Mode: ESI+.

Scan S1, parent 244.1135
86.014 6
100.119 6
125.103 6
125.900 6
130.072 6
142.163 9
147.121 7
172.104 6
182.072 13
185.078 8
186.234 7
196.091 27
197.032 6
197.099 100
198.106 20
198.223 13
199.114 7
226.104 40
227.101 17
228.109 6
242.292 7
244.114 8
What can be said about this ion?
Mass differences fit H2O to 226.104. No formula scored well. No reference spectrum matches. tR 307 s.

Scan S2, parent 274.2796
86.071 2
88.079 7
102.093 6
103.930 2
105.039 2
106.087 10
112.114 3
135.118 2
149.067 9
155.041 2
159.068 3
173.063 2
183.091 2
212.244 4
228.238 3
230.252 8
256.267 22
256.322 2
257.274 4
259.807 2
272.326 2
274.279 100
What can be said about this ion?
Mass differences fit H2O to 256.267, C2H6O to 228.238. No formula scored well. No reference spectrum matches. tR 315 s.

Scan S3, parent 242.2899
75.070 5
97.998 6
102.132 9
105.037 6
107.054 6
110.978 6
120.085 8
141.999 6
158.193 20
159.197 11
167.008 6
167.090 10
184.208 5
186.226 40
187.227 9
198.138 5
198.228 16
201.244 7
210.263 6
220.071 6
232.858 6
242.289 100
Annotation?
Mass differences fit CH4O to 210.263, C4H8 to 186.226. No formula scored well. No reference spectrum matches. tR 352 s.

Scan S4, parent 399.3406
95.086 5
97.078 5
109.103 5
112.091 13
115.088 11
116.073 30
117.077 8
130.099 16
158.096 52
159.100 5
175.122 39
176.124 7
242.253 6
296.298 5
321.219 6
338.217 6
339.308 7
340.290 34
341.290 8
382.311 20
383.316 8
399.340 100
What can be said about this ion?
Low-mass fragments fit 115.088 C5H11N2O+, 109.103 C8H13+, 97.078 C5H9N2+, 95.086 C7H11+. Tentative formulas, best first: C26H43N2O+ 0.41; C23H47N2OS+ 0.12. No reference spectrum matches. tR 352 s.

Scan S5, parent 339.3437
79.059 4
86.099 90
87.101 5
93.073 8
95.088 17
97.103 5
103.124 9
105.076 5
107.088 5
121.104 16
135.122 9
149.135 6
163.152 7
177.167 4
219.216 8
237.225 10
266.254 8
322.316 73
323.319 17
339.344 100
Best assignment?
Mass differences fit NH3 to 322.316. Low-mass fragments fit 103.124 C5H15N2+. No formula scored well. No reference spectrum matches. tR 358 s.

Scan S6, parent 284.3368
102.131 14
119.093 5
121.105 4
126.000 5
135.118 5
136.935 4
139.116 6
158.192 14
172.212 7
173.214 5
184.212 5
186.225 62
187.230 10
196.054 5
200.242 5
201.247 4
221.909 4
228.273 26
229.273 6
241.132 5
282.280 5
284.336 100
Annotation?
Mass differences fit C4H8 to 228.273. No formula scored well. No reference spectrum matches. tR 361 s.

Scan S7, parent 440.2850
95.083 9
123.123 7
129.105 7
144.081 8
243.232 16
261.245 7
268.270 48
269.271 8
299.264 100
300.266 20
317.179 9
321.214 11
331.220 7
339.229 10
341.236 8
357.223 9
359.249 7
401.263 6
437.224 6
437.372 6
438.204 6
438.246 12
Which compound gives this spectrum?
Mass differences fit C2H8NO4P to 299.264. No formula scored well. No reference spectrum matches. tR 362 s.

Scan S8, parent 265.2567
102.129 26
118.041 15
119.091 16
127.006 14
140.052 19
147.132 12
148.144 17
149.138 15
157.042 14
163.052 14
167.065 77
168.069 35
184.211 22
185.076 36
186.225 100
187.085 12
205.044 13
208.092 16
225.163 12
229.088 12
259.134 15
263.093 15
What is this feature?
Low-mass fragments fit 149.138 C5H17N4O+, 148.144 C6H18N3O+. No formula scored well. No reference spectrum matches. tR 363 s.

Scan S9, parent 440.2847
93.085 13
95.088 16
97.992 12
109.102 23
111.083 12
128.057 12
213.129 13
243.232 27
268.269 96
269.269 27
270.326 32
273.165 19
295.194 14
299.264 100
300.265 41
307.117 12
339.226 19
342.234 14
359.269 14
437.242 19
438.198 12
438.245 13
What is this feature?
Mass differences fit C2H8NO4P to 299.264. Low-mass fragments fit 109.102 C8H13+. No formula scored well. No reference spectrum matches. tR 364 s.

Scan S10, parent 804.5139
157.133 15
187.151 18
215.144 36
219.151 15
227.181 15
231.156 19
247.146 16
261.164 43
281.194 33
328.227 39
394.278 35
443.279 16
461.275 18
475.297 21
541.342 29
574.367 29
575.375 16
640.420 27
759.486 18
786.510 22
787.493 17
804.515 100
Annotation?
Mass differences fit NH3 to 787.493, H2O to 786.510. No formula scored well. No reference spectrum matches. tR 366 s.

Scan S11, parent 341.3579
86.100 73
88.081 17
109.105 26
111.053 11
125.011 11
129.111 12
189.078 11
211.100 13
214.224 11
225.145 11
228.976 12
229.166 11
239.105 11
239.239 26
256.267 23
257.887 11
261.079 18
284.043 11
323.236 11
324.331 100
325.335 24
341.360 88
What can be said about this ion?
Mass differences fit NH3 to 324.331. No formula scored well. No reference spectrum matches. tR 379 s.

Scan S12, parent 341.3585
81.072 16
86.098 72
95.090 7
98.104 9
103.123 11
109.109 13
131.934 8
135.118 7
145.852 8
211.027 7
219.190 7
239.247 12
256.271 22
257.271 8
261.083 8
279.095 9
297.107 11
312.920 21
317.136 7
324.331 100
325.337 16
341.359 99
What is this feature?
Mass differences fit NH3 to 324.331. Low-mass fragments fit 135.118 C10H15+, 103.123 C5H15N2+. No formula scored well. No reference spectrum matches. tR 380 s.

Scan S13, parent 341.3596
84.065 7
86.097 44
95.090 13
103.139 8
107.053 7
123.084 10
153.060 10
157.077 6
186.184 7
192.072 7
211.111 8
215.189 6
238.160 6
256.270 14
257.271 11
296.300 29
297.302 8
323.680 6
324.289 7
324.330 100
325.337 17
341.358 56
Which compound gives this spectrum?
Mass differences fit C2H7N to 296.300. Low-mass fragments fit 86.097 C5H12N+. Often a marker: 86.097 (leucine or isoleucine immonium); isomers are possible. No formula scored well. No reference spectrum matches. tR 382 s.

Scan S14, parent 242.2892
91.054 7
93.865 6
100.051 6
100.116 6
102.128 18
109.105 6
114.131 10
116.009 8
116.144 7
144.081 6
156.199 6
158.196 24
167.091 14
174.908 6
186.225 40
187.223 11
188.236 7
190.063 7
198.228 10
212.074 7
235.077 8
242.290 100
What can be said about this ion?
Mass differences fit C4H8 to 186.225. No formula scored well. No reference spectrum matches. tR 383 s.

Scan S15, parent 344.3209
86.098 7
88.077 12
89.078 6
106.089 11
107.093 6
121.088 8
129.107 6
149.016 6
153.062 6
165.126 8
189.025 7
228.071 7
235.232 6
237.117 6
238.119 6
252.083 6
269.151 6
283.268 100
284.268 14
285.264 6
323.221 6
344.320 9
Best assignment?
Low-mass fragments fit 88.077 C4H10NO+, 86.098 C5H12N+. No formula scored well. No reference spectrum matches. tR 396 s.

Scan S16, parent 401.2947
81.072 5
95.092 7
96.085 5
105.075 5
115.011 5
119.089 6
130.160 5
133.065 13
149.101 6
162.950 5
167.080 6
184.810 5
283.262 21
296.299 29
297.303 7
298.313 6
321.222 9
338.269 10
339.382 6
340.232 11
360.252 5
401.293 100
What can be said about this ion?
Low-mass fragments fit 130.160 C8H20N+. No formula scored well. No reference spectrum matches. tR 400 s.

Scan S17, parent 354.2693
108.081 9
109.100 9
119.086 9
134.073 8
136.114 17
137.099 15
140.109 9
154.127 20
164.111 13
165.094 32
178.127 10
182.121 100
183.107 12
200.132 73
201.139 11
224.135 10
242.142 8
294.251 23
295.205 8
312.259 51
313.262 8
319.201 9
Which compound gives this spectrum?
Mass differences fit C2H2O to 312.259, C2H4O2 to 294.251. No formula scored well. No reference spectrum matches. tR 403 s.

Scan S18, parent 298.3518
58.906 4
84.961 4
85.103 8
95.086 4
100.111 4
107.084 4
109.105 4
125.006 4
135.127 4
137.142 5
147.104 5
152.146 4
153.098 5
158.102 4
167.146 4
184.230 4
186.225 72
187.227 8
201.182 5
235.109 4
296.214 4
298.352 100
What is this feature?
Low-mass fragments fit 85.103 C6H13+. No formula scored well. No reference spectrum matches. tR 412 s.

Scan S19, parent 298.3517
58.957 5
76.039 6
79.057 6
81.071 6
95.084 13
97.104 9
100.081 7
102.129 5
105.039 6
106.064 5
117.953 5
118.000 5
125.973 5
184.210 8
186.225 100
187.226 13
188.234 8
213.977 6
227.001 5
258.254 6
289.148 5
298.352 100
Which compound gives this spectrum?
Low-mass fragments fit 81.071 C6H9+, 76.039 C2H6NO2+. No formula scored well. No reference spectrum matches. tR 434 s.

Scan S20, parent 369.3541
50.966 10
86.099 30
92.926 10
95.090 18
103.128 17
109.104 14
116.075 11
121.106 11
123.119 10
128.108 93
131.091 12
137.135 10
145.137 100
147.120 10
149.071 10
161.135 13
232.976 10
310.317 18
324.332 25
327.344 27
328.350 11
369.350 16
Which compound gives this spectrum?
Mass differences fit C2H2O to 327.344, CH3NO to 324.332. No formula scored well. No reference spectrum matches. tR 438 s.

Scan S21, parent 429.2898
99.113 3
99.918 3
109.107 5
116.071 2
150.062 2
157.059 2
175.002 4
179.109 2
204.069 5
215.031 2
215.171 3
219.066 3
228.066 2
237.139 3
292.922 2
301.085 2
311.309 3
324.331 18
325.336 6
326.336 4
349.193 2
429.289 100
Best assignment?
Low-mass fragments fit 116.071 C5H10NO2+. No formula scored well. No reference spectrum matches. tR 440 s.

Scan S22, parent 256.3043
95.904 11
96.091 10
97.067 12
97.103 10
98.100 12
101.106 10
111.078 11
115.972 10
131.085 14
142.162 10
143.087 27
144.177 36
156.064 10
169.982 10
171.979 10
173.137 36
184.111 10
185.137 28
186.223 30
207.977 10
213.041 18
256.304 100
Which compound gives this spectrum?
No formula scored well. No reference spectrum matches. tR 446 s.

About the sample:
Source given for the study: environmental samples
MS platform: maXis
Study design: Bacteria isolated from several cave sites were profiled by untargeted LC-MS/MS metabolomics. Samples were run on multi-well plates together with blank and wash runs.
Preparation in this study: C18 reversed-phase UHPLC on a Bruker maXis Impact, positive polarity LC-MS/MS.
Sample metadata: material: bacterial isolate; setting: cave
Title: Cave Bacteria Metabolic Profiling
Accession: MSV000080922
